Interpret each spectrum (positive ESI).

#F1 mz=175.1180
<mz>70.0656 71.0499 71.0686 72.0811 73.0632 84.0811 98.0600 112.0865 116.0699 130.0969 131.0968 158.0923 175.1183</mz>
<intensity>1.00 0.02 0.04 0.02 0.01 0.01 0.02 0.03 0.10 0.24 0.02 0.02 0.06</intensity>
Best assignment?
Likely Arginine, NC(N)=NCCCC(N)C(=O)O (C6H14N4O2, [M+H]+). Confidence 0.85. Observed at 0.2 min.
Candidates for C6H14N4O2 [M+H]+, with the chance of each: 85% Arginine, NC(N)=NCCCC(N)C(=O)O | 15% not listed
Assigned peaks: 70.0656: C4H8N+ (loss of C2H7N3O2) | 116.0699: C5H10NO2+ from *CCCC(N)C(=O)O | 130.0969: C5H12N3O+ (loss of CH3NO) | 175.1183: C6H15N4O2+ precursor

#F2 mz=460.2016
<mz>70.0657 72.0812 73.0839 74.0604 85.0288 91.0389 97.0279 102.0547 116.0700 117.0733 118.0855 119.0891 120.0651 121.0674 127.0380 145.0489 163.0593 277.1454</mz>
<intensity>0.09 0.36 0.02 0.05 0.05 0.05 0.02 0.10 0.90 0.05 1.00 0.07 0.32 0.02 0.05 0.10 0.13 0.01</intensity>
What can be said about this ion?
Low-mass fragments fit 120.0651 C4H10NO3+, 118.0855 C5H12NO2+, 116.0700 C5H10NO2+, 102.0547 C4H8NO2+, 91.0389 C3H7O3+, 72.0812 C4H10N+, 70.0657 C4H8N+. Ranked ion formulas (unconfirmed): C21H34NO8S+ (98% of fragment height). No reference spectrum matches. Observed at 0.3 min.

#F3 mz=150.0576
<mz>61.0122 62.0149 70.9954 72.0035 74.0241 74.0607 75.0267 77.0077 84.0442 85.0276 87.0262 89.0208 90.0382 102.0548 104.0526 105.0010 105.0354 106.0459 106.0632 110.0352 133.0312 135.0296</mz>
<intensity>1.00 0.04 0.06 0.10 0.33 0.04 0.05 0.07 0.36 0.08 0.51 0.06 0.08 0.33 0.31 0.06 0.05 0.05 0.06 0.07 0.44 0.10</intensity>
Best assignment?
C5H11NO2S, seen as [M+H]+; assigned to Methionine, CSCCC(N)C(=O)O. Confidence 0.96. Observed at 0.3 min.
Candidates for C5H11NO2S [M+H]+, with the chance of each: 96% Methionine, CSCCC(N)C(=O)O | 4% not listed
Assigned peaks: 70.9954: C3H3S+ (loss of C2H9NO2) | 74.0241: C2H4NO2+ (loss of C3H8S) | 84.0442: C4H6NO+ (loss of CH6OS) | 85.0276: C4H5O2+ (loss of CH7NS) | 87.0262: C4H7S+ (loss of CH5NO2) | 102.0548: C4H8NO2+ (loss of CH4S) | 104.0526: C4H10NS+ (loss of CH2O2) | 105.0010: C3H5O2S+ (loss of C2H7N) | 105.0354: C4H9OS+ (loss of CH3NO) | 133.0312: C5H9O2S+ (loss of NH3)

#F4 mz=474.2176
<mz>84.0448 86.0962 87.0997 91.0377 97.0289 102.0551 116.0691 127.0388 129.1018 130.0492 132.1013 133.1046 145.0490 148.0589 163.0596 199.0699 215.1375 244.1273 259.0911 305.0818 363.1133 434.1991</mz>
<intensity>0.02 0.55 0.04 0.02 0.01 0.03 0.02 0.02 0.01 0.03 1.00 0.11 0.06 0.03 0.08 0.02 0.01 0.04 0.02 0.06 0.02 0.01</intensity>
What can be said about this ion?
Best ion formula, uncertain: C18H36NO13+. Another ion of the same compound would help confirm this. Confidence 0.81. Observed at 0.4 min.
Assigned peaks: 86.0962: C5H12N+ | 132.1013: C6H14NO2+ | 145.0490: C6H9O4+ | 163.0596: C6H11O5+

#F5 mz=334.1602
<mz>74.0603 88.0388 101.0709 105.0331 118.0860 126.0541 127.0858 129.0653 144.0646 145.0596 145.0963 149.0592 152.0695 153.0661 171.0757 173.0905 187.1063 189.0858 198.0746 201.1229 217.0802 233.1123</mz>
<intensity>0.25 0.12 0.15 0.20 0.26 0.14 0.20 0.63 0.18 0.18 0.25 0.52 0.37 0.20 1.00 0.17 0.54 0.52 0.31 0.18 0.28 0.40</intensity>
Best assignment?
[M+H]+ of C13H23N3O7; a weak lead is Thr-Asp-Val, CC(C)C(NC(=O)C(CC(=O)O)NC(=O)C(N)C(C)O)C(=O)O or something close to it. Confidence 0.67. Observed at 0.4 min.
Candidates for C13H23N3O7 [M+H]+, with the chance of each: 67% Thr-Asp-Val, CC(C)C(NC(=O)C(CC(=O)O)NC(=O)C(N)C(C)O)C(=O)O | 33% not listed
Assigned peaks: 74.0603: C3H8NO+ | 88.0388: C3H6NO2+ | 101.0709: C4H9N2O+ | 105.0331: C7H5O+ | 118.0860: C5H12NO2+ | 126.0541: C6H8NO2+ | 127.0858: C6H11N2O+ | 129.0653: C5H9N2O2+ | 144.0646: C6H10NO3+ (loss of C7H14N2O4) | 145.0596: C5H9N2O3+ (loss of C8H15NO4) | 145.0963: C6H13N2O2+ (loss of C7H11NO5) | 149.0592: C9H9O2+ (loss of C4H15N3O5) | 152.0695: C8H10NO2+ (loss of C5H14N2O5) | 153.0661: C7H9N2O2+ (loss of C6H15NO5) | 171.0757: C7H11N2O3+ (loss of C6H13NO4) | 173.0905: C7H13N2O3+ (loss of C6H11NO4) | 187.1063: C8H15N2O3+ (loss of C5H9NO4) | 189.0858: C7H13N2O4+ (loss of C6H11NO3) | 198.0746: C9H12NO4+ (loss of C4H12N2O3) | 201.1229: C9H17N2O3+ (loss of C4H7NO4) | 217.0802: C8H13N2O5+ (loss of C5H11NO2) | 233.1123: C9H17N2O5+ (loss of C4H7NO2)

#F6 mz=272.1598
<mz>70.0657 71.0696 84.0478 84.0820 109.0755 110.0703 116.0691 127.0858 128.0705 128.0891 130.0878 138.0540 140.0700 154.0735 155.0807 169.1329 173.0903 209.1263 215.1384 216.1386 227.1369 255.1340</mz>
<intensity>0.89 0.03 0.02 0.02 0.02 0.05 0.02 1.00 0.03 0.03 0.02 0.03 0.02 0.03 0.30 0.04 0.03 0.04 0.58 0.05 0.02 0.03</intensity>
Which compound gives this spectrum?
[M+H]+ of C12H21N3O4; a weak lead is Gly-Pro-Val, CC(C)C(NC(=O)C1CCCN1C(=O)CN)C(=O)O or something close to it. Confidence 0.67. Observed at 0.4 min.
Candidates for C12H21N3O4 [M+H]+, with the chance of each: 67% Gly-Pro-Val, CC(C)C(NC(=O)C1CCCN1C(=O)CN)C(=O)O | 33% not listed
Assigned peaks: 70.0657: C4H8N+ | 110.0703: C5H8N3+ (loss of C7H14O4) | 127.0858: C6H11N2O+ (loss of C6H11NO3) | 155.0807: C7H11N2O2+ (loss of C5H11NO2) | 215.1384: C10H19N2O3+ (loss of C2H3NO)

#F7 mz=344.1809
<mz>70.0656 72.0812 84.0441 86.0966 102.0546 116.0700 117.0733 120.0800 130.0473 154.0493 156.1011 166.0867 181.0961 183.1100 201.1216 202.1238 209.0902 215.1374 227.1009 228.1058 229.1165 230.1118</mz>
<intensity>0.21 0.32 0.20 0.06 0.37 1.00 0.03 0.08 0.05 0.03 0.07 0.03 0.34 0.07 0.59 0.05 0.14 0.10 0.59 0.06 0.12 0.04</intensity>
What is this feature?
[M+H]+ of C15H25N3O6; a weak lead is Glu-Val-Pro, CC(C)C(NC(=O)C(N)CCC(=O)O)C(=O)N1CCCC1C(=O)O or something close to it. Class: Carboxylic acids and derivatives. Confidence 0.57. Observed at 0.5 min.
Candidates for C15H25N3O6 [M+H]+, with the chance of each: 57% Glu-Val-Pro, CC(C)C(NC(=O)C(N)CCC(=O)O)C(=O)N1CCCC1C(=O)O | 43% not listed
Assigned peaks: 70.0656: C4H8N+ | 72.0812: C4H10N+ | 84.0441: C4H6NO+ | 86.0966: C5H12N+ | 102.0546: C4H8NO2+ | 116.0700: C5H10NO2+ | 120.0800: C8H10N+ | 156.1011: C8H14NO2+ (loss of C7H12N2O4) | 181.0961: C9H13N2O2+ (loss of C6H13NO4) | 201.1216: C9H17N2O3+ (loss of C6H9NO3) | 209.0902: C10H13N2O3+ (loss of C5H13NO3) | 215.1374: C10H19N2O3+ (loss of C5H7NO3) | 227.1009: C10H15N2O4+ (loss of C5H11NO2) | 229.1165: C10H17N2O4+ (loss of C5H9NO2)

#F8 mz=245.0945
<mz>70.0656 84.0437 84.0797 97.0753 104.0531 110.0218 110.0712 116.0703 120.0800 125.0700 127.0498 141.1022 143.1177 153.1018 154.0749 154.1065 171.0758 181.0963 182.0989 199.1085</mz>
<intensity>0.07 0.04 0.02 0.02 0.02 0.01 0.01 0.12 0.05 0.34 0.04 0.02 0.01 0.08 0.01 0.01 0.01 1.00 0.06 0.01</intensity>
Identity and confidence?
[M+H]+ of C10H16N2O3S; a weak lead is Cyclo(L-Pro-OMet), C[S+]([O-])CCC1NC(=O)C2CCCN2C1=O or something close to it. Confidence 0.60. Observed at 0.5 min.
Candidates for C10H16N2O3S [M+H]+, with the chance of each: 60% Cyclo(L-Pro-OMet), C[S+]([O-])CCC1NC(=O)C2CCCN2C1=O | 40% not listed
Assigned peaks: 70.0656: C4H8N+ (loss of C6H9NO3S) | 84.0437: C4H6NO+ (loss of C6H11NO2S) | 116.0703: C5H10NO2+ (loss of C5H7NOS) | 120.0800: C8H10N+ (loss of C2H7NO3S) | 125.0700: C6H9N2O+ (loss of C4H8O2S) | 127.0498: C5H7N2O2+ (loss of C5H10OS) | 153.1018: C8H13N2O+ (loss of C2H4O2S) | 181.0963: C9H13N2O2+ (loss of CH4OS)

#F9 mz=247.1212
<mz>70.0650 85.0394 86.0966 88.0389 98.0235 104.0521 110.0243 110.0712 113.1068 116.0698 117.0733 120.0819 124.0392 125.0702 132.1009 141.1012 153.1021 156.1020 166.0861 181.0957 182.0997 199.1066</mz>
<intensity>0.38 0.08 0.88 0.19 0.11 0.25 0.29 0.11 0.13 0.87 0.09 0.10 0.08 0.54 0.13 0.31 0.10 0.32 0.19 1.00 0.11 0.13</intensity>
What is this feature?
Low-mass fragments fit 156.1020 C8H14NO2+, 116.0698 C5H10NO2+, 113.1068 C6H13N2+, 110.0243 C5H4NO2+, 98.0235 C4H4NO2+, 88.0389 C3H6NO2+, 86.0966 C5H12N+, 85.0394 C3H5N2O+, 70.0650 C4H8N+. Ranked ion formulas (unconfirmed): C9H19N4O2S+ (90% of fragment height). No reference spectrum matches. Observed at 0.6 min.

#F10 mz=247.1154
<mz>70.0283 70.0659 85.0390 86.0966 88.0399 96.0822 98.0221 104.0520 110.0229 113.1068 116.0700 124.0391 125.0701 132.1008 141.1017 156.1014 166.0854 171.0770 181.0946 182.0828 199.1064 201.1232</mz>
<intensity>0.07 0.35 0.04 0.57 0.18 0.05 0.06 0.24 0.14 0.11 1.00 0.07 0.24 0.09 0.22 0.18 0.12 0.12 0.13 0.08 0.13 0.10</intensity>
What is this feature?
Low-mass fragments fit 116.0700 C5H10NO2+, 113.1068 C6H13N2+, 110.0229 C5H4NO2+, 88.0399 C3H6NO2+, 86.0966 C5H12N+, 70.0659 C4H8N+, 70.0283 C3H4NO+. No formula scored well. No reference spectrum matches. Observed at 0.6 min.

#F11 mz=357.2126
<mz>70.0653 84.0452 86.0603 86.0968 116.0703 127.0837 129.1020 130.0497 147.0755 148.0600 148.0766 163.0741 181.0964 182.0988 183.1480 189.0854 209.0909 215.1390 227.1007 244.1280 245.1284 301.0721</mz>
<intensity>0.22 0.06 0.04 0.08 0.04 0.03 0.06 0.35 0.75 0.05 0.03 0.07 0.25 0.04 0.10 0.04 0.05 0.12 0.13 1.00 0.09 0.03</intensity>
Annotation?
[M+H]+ of C16H28N4O5; a weak lead is Ile-Pro-Gln, CCC(C)C(N)C(=O)N1CCCC1C(=O)NC(CCC(N)=O)C(=O)O or something close to it. Confidence 0.52. Observed at 0.6 min.
Candidates for C16H28N4O5 [M+H]+, with the chance of each: 38% Ile-Pro-Gln, CCC(C)C(N)C(=O)N1CCCC1C(=O)NC(CCC(N)=O)C(=O)O | 20% Leu-Pro-Gln, CC(C)CC(N)C(=O)N1CCCC1C(=O)NC(CCC(N)=O)C(=O)O | 42% not listed
Assigned peaks: 70.0653: C4H8N+ | 84.0452: C4H6NO+ | 86.0603: C4H8NO+ | 86.0968: C5H12N+ | 129.1020: C6H13N2O+ | 130.0497: C5H8NO3+ | 147.0755: C5H11N2O3+ | 148.0600: C5H10NO4+ | 163.0741: C10H11O2+ (loss of C6H18N4O3) | 181.0964: C9H13N2O2+ (loss of C7H16N2O3) | 183.1480: C10H19N2O+ (loss of C6H10N2O4) | 189.0854: C7H13N2O4+ (loss of C9H16N2O) | 209.0909: C10H13N2O3+ (loss of C6H16N2O2) | 215.1390: C10H19N2O3+ (loss of C6H10N2O2) | 227.1007: C10H15N2O4+ (loss of C6H14N2O) | 244.1280: C10H18N3O4+ (loss of C6H11NO)

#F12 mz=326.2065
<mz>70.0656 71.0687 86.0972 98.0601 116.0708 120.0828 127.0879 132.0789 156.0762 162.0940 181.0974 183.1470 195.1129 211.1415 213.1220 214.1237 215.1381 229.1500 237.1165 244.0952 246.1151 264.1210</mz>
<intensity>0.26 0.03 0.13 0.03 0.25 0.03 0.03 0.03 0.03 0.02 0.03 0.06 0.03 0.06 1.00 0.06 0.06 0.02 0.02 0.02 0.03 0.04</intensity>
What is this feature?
[M+H]+ of C16H27N3O4; a weak lead is Ile-Pro-Pro, CCC(C)C(N)C(=O)N1CCCC1C(=O)N1CCCC1C(=O)O or something close to it. Class: Polypeptides. Confidence 0.52. Observed at 0.7 min.
Candidates for C16H27N3O4 [M+H]+, with the chance of each: 34% Ile-Pro-Pro, CCC(C)C(N)C(=O)N1CCCC1C(=O)N1CCCC1C(=O)O | 30% Leu-Pro-Pro, CC(C)CC(N)C(=O)N1CCCC1C(=O)N1CCCC1C(=O)O | 36% not listed
Assigned peaks: 70.0656: C4H8N+ | 86.0972: C5H12N+ | 116.0708: C5H10NO2+ | 213.1220: C10H17N2O3+ (loss of C6H11NO) | 215.1381: C10H19N2O3+ (loss of C6H9NO)

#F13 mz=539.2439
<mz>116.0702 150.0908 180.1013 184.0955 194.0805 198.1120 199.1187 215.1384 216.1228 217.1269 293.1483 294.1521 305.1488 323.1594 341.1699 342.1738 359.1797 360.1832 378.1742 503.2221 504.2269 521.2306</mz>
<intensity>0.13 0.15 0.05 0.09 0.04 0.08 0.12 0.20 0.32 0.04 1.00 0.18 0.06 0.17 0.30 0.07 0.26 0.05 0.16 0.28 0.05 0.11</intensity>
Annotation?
C22H39N2O13+; most likely C22H38N2O13 as [M+H]+. No structure assigned. Confidence 0.89. Observed at 0.7 min.
Assigned peaks: 116.0702: C5H10NO2+ | 150.0908: C9H12NO+ | 180.1013: C10H14NO2+ | 184.0955: C9H14NO3+ | 198.1120: C10H16NO3+ | 215.1384: C10H19N2O3+ | 216.1228: C10H18NO4+ | 293.1483: C15H21N2O4+ | 341.1699: C16H25N2O6+ (loss of C6H14O7) | 359.1797: C16H27N2O7+ (loss of C6H12O6) | 378.1742: C16H28NO9+ (loss of C6H11NO4) | 503.2221: C22H35N2O11+ (loss of 2 H2O) | 521.2306: C22H37N2O12+ (loss of H2O)

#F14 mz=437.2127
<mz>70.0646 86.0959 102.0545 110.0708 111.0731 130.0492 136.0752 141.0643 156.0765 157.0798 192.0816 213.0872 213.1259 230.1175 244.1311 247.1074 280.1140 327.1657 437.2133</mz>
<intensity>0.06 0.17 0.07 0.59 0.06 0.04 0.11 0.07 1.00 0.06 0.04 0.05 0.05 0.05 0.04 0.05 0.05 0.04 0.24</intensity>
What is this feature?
C19H29N6O6+; most likely C19H30N6O7 as [M+H-H2O]+. No structure assigned. This scan alone may not settle the call. Confidence 0.83. Observed at 0.8 min.
Candidates for C19H30N6O7 [M+H-H2O]+, with the chance of each: 11% CCC(C)C(NC(=O)CNC(=O)C(N)CCC(=O)O)C(=O)NC(Cc1cnc[nH]1)C(=O)O (in silico) | 89% not listed
Assigned peaks: 70.0646: C4H8N+ | 86.0959: C5H12N+ | 102.0545: C4H8NO2+ | 110.0708: C5H8N3+ | 130.0492: C5H8NO3+ | 136.0752: C8H10NO+ | 141.0643: C6H9N2O2+ | 156.0765: C6H10N3O2+ | 213.1259: C15H17O+ | 230.1175: C14H16NO2+ | 244.1311: C15H18NO2+ (loss of C4H11N5O4) | 247.1074: C13H15N2O3+ (loss of C6H14N4O3) | 437.2133: C19H29N6O6+ precursor

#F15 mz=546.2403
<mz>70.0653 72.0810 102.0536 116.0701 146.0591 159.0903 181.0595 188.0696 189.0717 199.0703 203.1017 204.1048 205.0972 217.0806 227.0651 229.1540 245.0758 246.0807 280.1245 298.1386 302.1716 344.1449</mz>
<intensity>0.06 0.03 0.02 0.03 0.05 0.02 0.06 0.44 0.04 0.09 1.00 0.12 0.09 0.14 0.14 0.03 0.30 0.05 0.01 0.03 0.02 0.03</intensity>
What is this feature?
C22H36N5O11+; most likely C22H35N5O11 as [M+H]+. No structure assigned. Confidence 0.86. Observed at 0.9 min.
Candidates for C22H35N5O11 [M+H]+, with the chance of each: 13% CC(C)C(NC(=O)C(CCC(=O)O)NC(=O)C(N)CC(=O)O)C(=O)N1CCCC1C(=O)NC(CO)C(=O)O (in silico) | 4% CC(C)C(NC(=O)C(CC(=O)O)NC(=O)C(N)CCC(=O)O)C(=O)N1CCCC1C(=O)NC(CO)C(=O)O (in silico) | 83% not listed
Assigned peaks: 70.0653: C4H8N+ | 146.0591: C9H8NO+ | 181.0595: C8H9N2O3+ | 188.0696: C11H10NO2+ | 199.0703: C8H11N2O4+ | 203.1017: C8H15N2O4+ | 205.0972: C11H13N2O2+ | 217.0806: C8H13N2O5+ | 227.0651: C9H11N2O5+ | 245.0758: C9H13N2O6+

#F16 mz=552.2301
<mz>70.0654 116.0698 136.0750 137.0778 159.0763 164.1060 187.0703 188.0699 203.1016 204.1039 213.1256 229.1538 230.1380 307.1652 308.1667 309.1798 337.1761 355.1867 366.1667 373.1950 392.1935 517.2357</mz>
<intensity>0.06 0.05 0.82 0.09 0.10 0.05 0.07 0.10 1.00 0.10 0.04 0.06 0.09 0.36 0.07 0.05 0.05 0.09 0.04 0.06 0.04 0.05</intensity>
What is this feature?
[M+H]+ of C24H33N5O10; a weak lead is CC(NC(=O)C(N)CC(=O)O)C(=O)NC(Cc1ccc(O)cc1)C(=O)N1CCCC1C(=O)NC(CO)C(=O)O or something close to it. Confidence 0.52. Observed at 1.0 min.
Candidates for C24H33N5O10 [M+H]+, with the chance of each: 15% CC(NC(=O)C(N)CC(=O)O)C(=O)NC(Cc1ccc(O)cc1)C(=O)N1CCCC1C(=O)NC(CO)C(=O)O | 85% not listed
Assigned peaks: 70.0654: C4H8N+ | 116.0698: C5H10NO2+ | 136.0750: C8H10NO+ | 159.0763: C6H11N2O3+ | 164.1060: C10H14NO+ | 187.0703: C7H11N2O4+ | 188.0699: C11H10NO2+ | 203.1016: C8H15N2O4+ | 229.1538: C11H21N2O3+ | 307.1652: C16H23N2O4+ | 309.1798: C16H25N2O4+ | 373.1950: C17H29N2O7+ (loss of C7H5N3O3)

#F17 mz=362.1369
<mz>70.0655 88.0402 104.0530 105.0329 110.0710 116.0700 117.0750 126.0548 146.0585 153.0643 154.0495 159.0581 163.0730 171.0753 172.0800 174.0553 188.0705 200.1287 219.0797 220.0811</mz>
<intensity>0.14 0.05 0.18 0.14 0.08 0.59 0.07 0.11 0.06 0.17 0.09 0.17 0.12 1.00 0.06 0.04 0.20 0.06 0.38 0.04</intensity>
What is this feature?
[M+H]+ of C14H23N3O6S; a weak lead is Asp-Met-Pro, CSCCC(NC(=O)C(N)CC(=O)O)C(=O)N1CCCC1C(=O)O or something close to it. Class: Carboxylic acids and derivatives. Confidence 0.68. Observed at 1.0 min.
Candidates for C14H23N3O6S [M+H]+, with the chance of each: 68% Asp-Met-Pro, CSCCC(NC(=O)C(N)CC(=O)O)C(=O)N1CCCC1C(=O)O | 32% not listed
Assigned peaks: 70.0655: C4H8N+ | 88.0402: C3H6NO2+ | 104.0530: C4H10NS+ | 105.0329: C7H5O+ | 110.0710: C5H8N3+ | 116.0700: C5H10NO2+ | 126.0548: C6H8NO2+ | 146.0585: C9H8NO+ | 153.0643: C7H9N2O2+ | 154.0495: C7H8NO3+ | 159.0581: C6H11N2OS+ | 163.0730: C8H9N3O+• | 171.0753: C7H11N2O3+ (loss of C7H13NO3S) | 174.0553: C10H8NO2+ (loss of C4H16N2O4S) | 188.0705: C11H10NO2+ (loss of C3H14N2O4S) | 200.1287: C10H18NO3+ (loss of C4H6N2O3S) | 219.0797: C8H15N2O3S+ (loss of C6H9NO3)

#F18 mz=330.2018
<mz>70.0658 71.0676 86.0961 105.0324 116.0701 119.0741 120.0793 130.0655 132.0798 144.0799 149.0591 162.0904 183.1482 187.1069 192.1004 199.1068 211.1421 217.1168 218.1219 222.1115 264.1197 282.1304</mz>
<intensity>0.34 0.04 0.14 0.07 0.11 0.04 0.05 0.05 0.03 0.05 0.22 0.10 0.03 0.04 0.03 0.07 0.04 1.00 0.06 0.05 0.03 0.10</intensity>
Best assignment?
[M+H]+ of C15H27N3O5; a weak lead is Ile-Pro-Thr, CCC(C)C(N)C(=O)N1CCCC1C(=O)NC(C(=O)O)C(C)O or something close to it. Confidence 0.51. Observed at 1.1 min.
Candidates for C15H27N3O5 [M+H]+, with the chance of each: 17% Ile-Pro-Thr, CCC(C)C(N)C(=O)N1CCCC1C(=O)NC(C(=O)O)C(C)O | 4% Leu-Pro-Thr, CC(C)CC(N)C(=O)N1CCCC1C(=O)NC(C(=O)O)C(C)O | 79% not listed
Assigned peaks: 70.0658: C4H8N+ | 86.0961: C5H12N+ | 105.0324: C7H5O+ | 116.0701: C5H10NO2+ | 120.0793: C8H10N+ | 130.0655: C9H8N+ | 144.0799: C10H10N+ (loss of C5H18N2O5) | 149.0591: C9H9O2+ (loss of C6H19N3O3) | 162.0904: C10H12NO+ (loss of C5H16N2O4) | 199.1068: C9H15N2O3+ (loss of C6H13NO2) | 217.1168: C9H17N2O4+ (loss of C6H11NO) | 222.1115: C12H16NO3+ (loss of C3H12N2O2)

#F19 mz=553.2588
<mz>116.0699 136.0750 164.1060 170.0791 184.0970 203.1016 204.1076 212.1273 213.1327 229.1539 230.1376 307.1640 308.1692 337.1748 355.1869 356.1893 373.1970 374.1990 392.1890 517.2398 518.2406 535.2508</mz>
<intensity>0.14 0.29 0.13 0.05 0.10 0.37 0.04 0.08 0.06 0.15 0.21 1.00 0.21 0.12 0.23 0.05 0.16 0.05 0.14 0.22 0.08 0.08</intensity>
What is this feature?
Precursor loses C6H12O6 to 373.1970, C12H20O10 to 229.1539. Low-mass fragments fit 116.0699 C5H10NO2+. No formula scored well. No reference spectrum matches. Observed at 1.2 min.

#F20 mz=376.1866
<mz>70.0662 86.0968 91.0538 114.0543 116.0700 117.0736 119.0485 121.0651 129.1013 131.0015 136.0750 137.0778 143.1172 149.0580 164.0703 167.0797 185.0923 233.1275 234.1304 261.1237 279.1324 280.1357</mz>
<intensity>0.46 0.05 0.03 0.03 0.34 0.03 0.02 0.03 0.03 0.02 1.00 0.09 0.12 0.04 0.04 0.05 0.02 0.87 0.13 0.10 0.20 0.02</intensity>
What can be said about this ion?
[M+H]+ of C19H25N3O5; a weak lead is Pro-Tyr-Pro, O=C(NC(Cc1ccc(O)cc1)C(=O)N1CCCC1C(=O)O)C1CCCN1 or something close to it. Confidence 0.62. Observed at 1.2 min.
Candidates for C19H25N3O5 [M+H]+, with the chance of each: 62% Pro-Tyr-Pro, O=C(NC(Cc1ccc(O)cc1)C(=O)N1CCCC1C(=O)O)C1CCCN1 | 8% Tyr-Pro-Pro, NC(Cc1ccc(O)cc1)C(=O)N1CCCC1C(=O)N1CCCC1C(=O)O | 30% not listed
Assigned peaks: 86.0968: C5H12N+ | 116.0700: C5H10NO2+ | 136.0750: C8H10NO+ | 143.1172: C7H15N2O+ | 167.0797: C8H11N2O2+ | 233.1275: C13H17N2O2+ (loss of C6H9NO3) | 261.1237: C14H17N2O3+ (loss of C5H9NO2) | 279.1324: C14H19N2O4+ (loss of C5H7NO)

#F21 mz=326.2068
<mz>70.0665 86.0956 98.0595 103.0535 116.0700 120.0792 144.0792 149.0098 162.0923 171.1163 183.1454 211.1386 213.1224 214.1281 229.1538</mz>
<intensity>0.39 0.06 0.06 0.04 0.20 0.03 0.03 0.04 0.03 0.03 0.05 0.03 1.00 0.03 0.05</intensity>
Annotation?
[M+H]+ of C16H27N3O4; a weak lead is Ile-Pro-Pro, CCC(C)C(N)C(=O)N1CCCC1C(=O)N1CCCC1C(=O)O or something close to it. Class: Polypeptides. Confidence 0.52. Observed at 1.4 min.
Candidates for C16H27N3O4 [M+H]+, with the chance of each: 34% Ile-Pro-Pro, CCC(C)C(N)C(=O)N1CCCC1C(=O)N1CCCC1C(=O)O | 30% Leu-Pro-Pro, CC(C)CC(N)C(=O)N1CCCC1C(=O)N1CCCC1C(=O)O | 36% not listed
Assigned peaks: 86.0956: C5H12N+ | 98.0595: C5H8NO+ | 116.0700: C5H10NO2+ | 213.1224: C10H17N2O3+ (loss of C6H11NO) | 229.1538: C11H21N2O3+ (loss of C5H7NO)

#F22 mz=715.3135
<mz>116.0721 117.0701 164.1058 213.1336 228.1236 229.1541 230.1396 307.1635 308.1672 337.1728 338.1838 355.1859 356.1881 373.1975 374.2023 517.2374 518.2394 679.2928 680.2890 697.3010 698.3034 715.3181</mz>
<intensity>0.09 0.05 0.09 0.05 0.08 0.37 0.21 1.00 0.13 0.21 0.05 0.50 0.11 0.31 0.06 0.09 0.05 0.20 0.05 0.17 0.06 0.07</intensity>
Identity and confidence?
Precursor loses H2O to 697.3010, 2 H2O to 679.2928. Low-mass fragments fit 117.0701 C9H9+. Ranked ion formulas (unconfirmed): C29H51N2O18+ (93% of fragment height). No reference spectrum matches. Observed at 1.5 min.

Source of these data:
Sample origin: Homo sapiens
Instrument: maXis
Preparation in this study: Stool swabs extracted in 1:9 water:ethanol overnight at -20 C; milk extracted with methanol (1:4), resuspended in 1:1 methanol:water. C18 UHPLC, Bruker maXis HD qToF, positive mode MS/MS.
Material: milk feed
Clinical group: preterm infant
Method: C18 RP-UHPLC, positive mode, Bruker maXis
Data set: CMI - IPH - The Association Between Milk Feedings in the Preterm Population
Tags: human, preterm infant, breastmilk, fecal, IPH
MassIVE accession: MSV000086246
